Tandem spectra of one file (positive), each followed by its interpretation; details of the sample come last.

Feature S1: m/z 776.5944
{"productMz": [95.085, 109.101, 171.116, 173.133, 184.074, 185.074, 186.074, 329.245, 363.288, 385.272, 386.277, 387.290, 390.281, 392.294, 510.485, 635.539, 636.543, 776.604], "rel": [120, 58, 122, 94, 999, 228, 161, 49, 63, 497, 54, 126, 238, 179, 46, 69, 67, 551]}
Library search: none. No formula scored well. Fragments with one fitting formula: 173.133 C13H17+, 171.116 C13H15+, 109.101 C8H13+, 95.085 C7H11+. It comes off at 3.9 min.

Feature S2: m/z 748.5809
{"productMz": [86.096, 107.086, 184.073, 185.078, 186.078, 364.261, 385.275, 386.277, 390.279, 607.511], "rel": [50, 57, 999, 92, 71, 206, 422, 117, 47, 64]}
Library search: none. No formula scored well. Fragments with one fitting formula: 107.086 C8H11+, 86.096 C5H12N+. It comes off at 3.9 min.

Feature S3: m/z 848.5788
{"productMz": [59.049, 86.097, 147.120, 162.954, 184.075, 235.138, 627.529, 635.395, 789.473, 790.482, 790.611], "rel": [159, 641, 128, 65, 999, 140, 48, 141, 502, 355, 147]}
Likely the lipid PC 40:7;O (C48H82NO9P, [M+H]+). Confidence 0.74. It comes off at 3.6 min.

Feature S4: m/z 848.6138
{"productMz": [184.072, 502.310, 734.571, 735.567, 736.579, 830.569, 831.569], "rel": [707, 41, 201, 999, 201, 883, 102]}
Best ion formula, uncertain: C49H87NO8P+. Confidence 0.73. It comes off at 4.1 min.

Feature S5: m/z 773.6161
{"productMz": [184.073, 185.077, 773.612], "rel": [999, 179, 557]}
Likely the lipid SM 38:2;O3 (C43H85N2O7P, [M+H]+). Confidence 0.86. It comes off at 3.7 min.

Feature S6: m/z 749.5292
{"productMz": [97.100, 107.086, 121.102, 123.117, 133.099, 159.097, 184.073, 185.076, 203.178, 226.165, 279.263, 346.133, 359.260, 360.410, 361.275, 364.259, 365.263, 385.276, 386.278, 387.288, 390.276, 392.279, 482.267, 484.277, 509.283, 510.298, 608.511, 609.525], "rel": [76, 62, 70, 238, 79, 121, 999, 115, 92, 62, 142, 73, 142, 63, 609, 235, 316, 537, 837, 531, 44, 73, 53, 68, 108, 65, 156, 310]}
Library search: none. No formula scored well. Precursor loses C2H8NO4P to 608.511. Fragments with one fitting formula: 123.117 C9H15+, 121.102 C9H13+, 107.086 C8H11+. It comes off at 4.0 min.

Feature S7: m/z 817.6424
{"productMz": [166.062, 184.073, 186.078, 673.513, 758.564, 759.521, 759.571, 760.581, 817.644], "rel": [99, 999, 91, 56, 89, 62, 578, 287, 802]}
Best ion formula, uncertain: C45H90N2O8P+. It comes off at 3.8 min.

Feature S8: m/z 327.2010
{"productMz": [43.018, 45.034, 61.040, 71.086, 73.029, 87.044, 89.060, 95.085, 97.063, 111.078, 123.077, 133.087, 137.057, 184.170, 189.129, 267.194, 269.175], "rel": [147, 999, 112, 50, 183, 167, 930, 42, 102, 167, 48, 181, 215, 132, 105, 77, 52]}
Likely heptaethylene glycol, OCCOCCOCCOCCOCCOCCOCCO or a close isomer (C14H30O8, [M+H]+). Confidence 0.79. It comes off at 4.1 min.
Chance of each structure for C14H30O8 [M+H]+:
heptaethylene glycol, OCCOCCOCCOCCOCCOCCOCCO: 43%
other: 57%

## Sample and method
Sample origin: Homo sapiens
MS platform: 6545 Q-TOF LC/MS
Study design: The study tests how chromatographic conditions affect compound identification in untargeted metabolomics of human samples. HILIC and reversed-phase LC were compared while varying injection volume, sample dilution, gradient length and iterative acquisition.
Run details: dose: 2 uL injection
Data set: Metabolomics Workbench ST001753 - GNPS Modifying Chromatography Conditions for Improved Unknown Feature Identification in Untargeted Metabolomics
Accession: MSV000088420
